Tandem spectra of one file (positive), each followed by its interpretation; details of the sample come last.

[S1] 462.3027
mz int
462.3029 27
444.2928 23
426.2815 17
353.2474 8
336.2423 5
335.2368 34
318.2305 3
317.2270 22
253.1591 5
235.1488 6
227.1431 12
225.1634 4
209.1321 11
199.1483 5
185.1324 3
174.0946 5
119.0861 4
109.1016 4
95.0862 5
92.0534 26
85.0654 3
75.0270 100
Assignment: [M+H-H2O]+ of C27H45NO4S; best candidate, uncertain: CSCCNC(=O)CCC(C)C1CCC2C3C(=O)CC4CC(O)CCC4(C)C3CC(O)C12C. (p = 0.57). Eluted at 4.8 min.
Ranked candidates for C27H45NO4S [M+H-H2O]+: CSCCNC(=O)CCC(C)C1CCC2C3C(=O)CC4CC(O)CCC4(C)C3CC(O)C12C (57%) | other (43%)
Annotated peaks: m/z 75.0270 C3H7S+ | m/z 92.0534 C3H10NS+ | m/z 95.0862 C7H11+ | m/z 174.0946 C8H16NOS+ | m/z 199.1483 C15H19+ | m/z 209.1321 C16H17+ | m/z 227.1431 C16H19O+ | m/z 235.1488 C18H19+ | m/z 253.1591 C18H21O+ | m/z 317.2270 C24H29+ | m/z 335.2368 C24H31O+ | m/z 353.2474 C24H33O2+ | m/z 426.2815 C27H40NOS+ (loss of 2 H2O) | m/z 444.2928 C27H42NO2S+ (loss of H2O) | m/z 462.3029 precursor

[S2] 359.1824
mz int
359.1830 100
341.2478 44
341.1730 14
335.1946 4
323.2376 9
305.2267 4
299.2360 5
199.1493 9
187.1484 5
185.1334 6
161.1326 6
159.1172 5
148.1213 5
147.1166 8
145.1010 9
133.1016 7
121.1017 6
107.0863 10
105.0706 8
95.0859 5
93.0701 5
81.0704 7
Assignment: C19H28NaO5+; most likely C19H28O5 as [M+Na]+. No structure assigned. (p = 0.76). Eluted at 4.9 min.
Annotated peaks: m/z 81.0704 C6H9+ | m/z 93.0701 C7H9+ | m/z 95.0859 C7H11+ | m/z 105.0706 C8H9+ | m/z 107.0863 C8H11+ | m/z 121.1017 C9H13+ | m/z 133.1016 C10H13+ | m/z 145.1010 C11H13+ | m/z 147.1166 C11H15+ | m/z 159.1172 C12H15+ | m/z 161.1326 C12H17+ | m/z 185.1334 C14H17+ | m/z 187.1484 C14H19+ | m/z 199.1493 C15H19+ | m/z 341.1730 C19H26NaO4+ (loss of H2O) | m/z 359.1830 precursor

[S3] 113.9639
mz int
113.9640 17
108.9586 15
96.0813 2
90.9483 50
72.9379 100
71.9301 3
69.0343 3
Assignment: Likely iron adduct ion: FeC2H4NO+. (p = 0.97). Eluted at 4.9 min.

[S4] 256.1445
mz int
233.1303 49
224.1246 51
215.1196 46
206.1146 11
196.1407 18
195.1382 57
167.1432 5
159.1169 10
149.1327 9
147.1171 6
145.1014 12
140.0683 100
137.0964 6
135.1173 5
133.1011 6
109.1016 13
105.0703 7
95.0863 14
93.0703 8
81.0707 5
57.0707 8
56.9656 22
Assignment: Fragments with one fitting formula: 159.1169 C12H15+, 149.1327 C11H17+, 147.1171 C11H15+, 145.1014 C11H13+, 135.1173 C10H15+, 133.1011 C10H13+, 109.1016 C8H13+, 105.0703 C8H9+, 95.0863 C7H11+, 93.0703 C7H9+, 57.0707 C4H9+. Eluted at 4.7 min.

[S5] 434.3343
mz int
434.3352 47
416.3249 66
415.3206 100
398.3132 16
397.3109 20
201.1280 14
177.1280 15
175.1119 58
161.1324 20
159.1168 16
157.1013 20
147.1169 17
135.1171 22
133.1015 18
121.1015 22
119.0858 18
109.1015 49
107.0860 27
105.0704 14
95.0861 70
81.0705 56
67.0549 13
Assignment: Best ion formula, uncertain: C27H45O4+. Class: Steroids and steroid derivatives. The selected precursor is its M+1 isotope peak. (p = 0.85). Eluted at 5.0 min.

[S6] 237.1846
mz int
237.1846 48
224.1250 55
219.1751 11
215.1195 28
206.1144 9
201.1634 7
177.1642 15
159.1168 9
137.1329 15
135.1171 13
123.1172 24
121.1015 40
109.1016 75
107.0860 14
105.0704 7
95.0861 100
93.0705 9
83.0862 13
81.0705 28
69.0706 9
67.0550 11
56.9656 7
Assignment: C15H25O2+; most likely C15H24O2 as [M+H]+. No structure assigned. (p = 0.73). Eluted at 4.7 min.
Ranked candidates for C15H24O2 [M+H]+: farnesoic acid, CC(C)=CCCC(C)=CCCC(C)=CC(=O)O (10%) | CC1=C(CC2CC(=O)OC2C)C(C)(C)CCC1 (3%) | 3,5,6,10-tetramethylundeca-2,4,9-trienoic acid, CC(C)=CCCC(C)C(C)=CC(C)=CC(=O)O (3%) | other (84%)
Annotated peaks: m/z 67.0550 C5H7+ | m/z 69.0706 C5H9+ | m/z 81.0705 C6H9+ | m/z 83.0862 C6H11+ | m/z 93.0705 C7H9+ | m/z 95.0861 C7H11+ | m/z 105.0704 C8H9+ | m/z 107.0860 C8H11+ | m/z 109.1016 C8H13+ | m/z 121.1015 C9H13+ | m/z 123.1172 C9H15+ | m/z 135.1171 C10H15+ | m/z 137.1329 C10H17+ | m/z 159.1168 C12H15+ (loss of C3H10O2) | m/z 177.1642 C13H21+ (loss of C2H4O2) | m/z 201.1634 C15H21+ (loss of 2 H2O) | m/z 219.1751 C15H23O+ (loss of H2O) | m/z 237.1846 precursor

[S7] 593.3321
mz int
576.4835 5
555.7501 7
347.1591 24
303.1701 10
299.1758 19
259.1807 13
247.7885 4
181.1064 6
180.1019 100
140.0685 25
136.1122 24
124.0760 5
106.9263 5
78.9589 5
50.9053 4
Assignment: [M+H]+ of C33H44N4O6; best candidate, uncertain: Urobilinogen, CCC1=C(C)C(Cc2[nH]c(Cc3[nH]c(CC4NC(=O)C(C)=C4CC)c(C)c3CCC(=O)O)c(CCC(=O)O)c2C)NC1=O. Class: Tetrapyrroles and derivatives. (p = 0.59). Eluted at 5.0 min.
Ranked candidates for C33H44N4O6 [M+H]+: Urobilinogen, CCC1=C(C)C(Cc2[nH]c(Cc3[nH]c(CC4NC(=O)C(C)=C4CC)c(C)c3CCC(=O)O)c(CCC(=O)O)c2C)NC1=O (59%) | CCC1=C(C)C(Cc2[nH]c(Cc3[nH]c(CC4NC(=O)C(CC)=C4C)c(C)c3CCC(=O)O)c(CCC(=O)O)c2C)NC1=O (8%) | other (33%)
Annotated peaks: m/z 124.0760 C7H10NO+ | m/z 136.1122 C9H14N+ | m/z 180.1019 C10H14NO2+ | m/z 259.1807 C16H23N2O+ | m/z 299.1758 C18H23N2O2+ | m/z 303.1701 C17H23N2O3+

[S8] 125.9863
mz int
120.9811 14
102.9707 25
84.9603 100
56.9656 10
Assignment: Likely calcium adduct ion: CaC3H4NO2+. (p = 0.65). Eluted at 4.8 min.

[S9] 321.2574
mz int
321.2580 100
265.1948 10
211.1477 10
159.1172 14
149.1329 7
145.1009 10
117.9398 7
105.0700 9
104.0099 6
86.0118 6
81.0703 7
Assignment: Best ion formula, uncertain: C24H33+. This scan alone may not settle the call. (p = 0.85). Eluted at 5.0 min.
Ranked candidates for C24H36O2 [M+H-2H2O]+: CC12CCC(O)CC1=CC(O)C1C2CCC2(C)C(C3=CCCC3)CCC12 (26%) | CC#CC(C)(O)C1CCC2C3CC=C4CC(O)CCC4(C)C3CCC21C (5%) | CC12CCC(C3=CCCC3)CC1=CC(O)C1C2CCC2(C)C(O)CCC12 (5%) | C=CCC1(O)CC2C3CC=C4CC(O)CCC4(C)C3CCC2(C)C1=CC (3%) | other (61%)
Annotated peaks: m/z 81.0703 C6H9+ | m/z 105.0700 C8H9+ | m/z 145.1009 C11H13+ | m/z 149.1329 C11H17+ | m/z 159.1172 C12H15+ | m/z 211.1477 C16H19+ | m/z 265.1948 C20H25+ (loss of C4H8) | m/z 321.2580 precursor

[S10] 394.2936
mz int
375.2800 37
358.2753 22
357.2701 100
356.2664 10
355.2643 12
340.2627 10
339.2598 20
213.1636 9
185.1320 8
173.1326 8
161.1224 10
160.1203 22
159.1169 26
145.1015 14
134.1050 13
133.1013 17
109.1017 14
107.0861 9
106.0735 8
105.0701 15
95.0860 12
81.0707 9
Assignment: Fragments with one fitting formula: 173.1326 C13H17+, 159.1169 C12H15+, 145.1015 C11H13+, 133.1013 C10H13+, 109.1017 C8H13+, 107.0861 C8H11+, 105.0701 C8H9+, 95.0860 C7H11+, 81.0707 C6H9+. Eluted at 4.7 min.

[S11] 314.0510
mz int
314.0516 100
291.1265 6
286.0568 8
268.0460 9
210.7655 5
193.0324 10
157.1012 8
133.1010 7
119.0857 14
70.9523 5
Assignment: Best ion formula, uncertain: C13H16NO4S2+. This scan alone may not settle the call. (p = 0.69). Eluted at 5.0 min.
Ranked candidates for C13H15NO4S2 [M+H]+: Rentiapril, O=C(O)C1CSC(c2ccccc2O)N1C(=O)CCS (18%) | other (82%)
Annotated peaks: m/z 119.0857 C9H11+ | m/z 133.1010 C10H13+ | m/z 157.1012 C12H13+ | m/z 193.0324 C10H9O2S+ | m/z 268.0460 C12H14NO2S2+ (loss of CH2O2) | m/z 286.0568 C12H16NO3S2+ (loss of CO) | m/z 314.0516 precursor

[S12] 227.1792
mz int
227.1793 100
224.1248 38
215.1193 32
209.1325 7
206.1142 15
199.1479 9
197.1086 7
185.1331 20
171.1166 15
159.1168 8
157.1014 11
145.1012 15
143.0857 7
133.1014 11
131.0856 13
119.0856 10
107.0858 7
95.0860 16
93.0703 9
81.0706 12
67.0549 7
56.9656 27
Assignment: Best ion formula, uncertain: C17H23+. (p = 0.65). Eluted at 4.7 min.
Annotated peaks: m/z 67.0549 C5H7+ | m/z 81.0706 C6H9+ | m/z 93.0703 C7H9+ | m/z 95.0860 C7H11+ | m/z 107.0858 C8H11+ | m/z 119.0856 C9H11+ | m/z 131.0856 C10H11+ (loss of C7H12) | m/z 133.1014 C10H13+ (loss of C7H10) | m/z 143.0857 C11H11+ (loss of C6H12) | m/z 145.1012 C11H13+ (loss of C6H10) | m/z 157.1014 C12H13+ (loss of C5H10) | m/z 159.1168 C12H15+ (loss of C5H8) | m/z 171.1166 C13H15+ (loss of C4H8) | m/z 185.1331 C14H17+ (loss of C3H6) | m/z 199.1479 C15H19+ (loss of C2H4) | m/z 227.1793 precursor

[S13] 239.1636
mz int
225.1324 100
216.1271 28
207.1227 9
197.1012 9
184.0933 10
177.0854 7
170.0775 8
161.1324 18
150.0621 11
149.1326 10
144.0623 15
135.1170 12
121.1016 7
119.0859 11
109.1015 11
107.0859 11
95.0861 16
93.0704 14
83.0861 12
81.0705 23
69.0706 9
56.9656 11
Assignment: Best ion formula, uncertain: C14H23O3+. Some main peaks are unassigned, so the spectrum may be mixed. Eluted at 5.0 min.

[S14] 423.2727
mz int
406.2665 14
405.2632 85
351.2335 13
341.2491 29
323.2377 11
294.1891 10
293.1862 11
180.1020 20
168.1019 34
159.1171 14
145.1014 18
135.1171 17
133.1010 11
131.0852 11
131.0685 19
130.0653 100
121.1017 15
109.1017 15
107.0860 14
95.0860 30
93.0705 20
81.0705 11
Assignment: C24H39O6+; most likely C24H38O6 as [M+H]+. No structure assigned. This scan alone may not settle the call. (p = 0.83). Eluted at 4.9 min.
Annotated peaks: m/z 81.0705 C6H9+ | m/z 93.0705 C7H9+ | m/z 95.0860 C7H11+ | m/z 107.0860 C8H11+ | m/z 109.1017 C8H13+ | m/z 121.1017 C9H13+ | m/z 131.0852 C10H11+ | m/z 133.1010 C10H13+ | m/z 135.1171 C10H15+ | m/z 145.1014 C11H13+ | m/z 159.1171 C12H15+ | m/z 323.2377 C23H31O+ | m/z 341.2491 C23H33O2+ (loss of CH6O4) | m/z 351.2335 C24H31O2+ (loss of H8O4) | m/z 405.2632 C24H37O5+ (loss of H2O)

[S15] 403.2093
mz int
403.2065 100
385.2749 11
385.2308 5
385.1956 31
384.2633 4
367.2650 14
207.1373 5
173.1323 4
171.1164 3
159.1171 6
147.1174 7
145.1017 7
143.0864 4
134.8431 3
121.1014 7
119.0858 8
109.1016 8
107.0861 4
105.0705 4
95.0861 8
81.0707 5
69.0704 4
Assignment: Fragments with one fitting formula: 173.1323 C13H17+, 171.1164 C13H15+, 159.1171 C12H15+, 147.1174 C11H15+, 145.1017 C11H13+, 143.0864 C11H11+, 121.1014 C9H13+, 119.0858 C9H11+, 109.1016 C8H13+, 107.0861 C8H11+, 105.0705 C8H9+, 95.0861 C7H11+, 81.0707 C6H9+, 69.0704 C5H9+. Eluted at 4.7 min.

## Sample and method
Sample origin: Rattus norvegicus
Acquired on: Q Exactive
Sample: extract: methanol-water methanol-water (1:1); method: C18 reverse phase, positive mode, Q Exactive; latitude and longitude as deposited: 42.06 N, 87.67 W; treatment: control diet; material: feces; time: time point 4; sleep: ad libitum; strain: Sprague Dawley
Data set: ONR Primary - Stool and Plasma
Tags: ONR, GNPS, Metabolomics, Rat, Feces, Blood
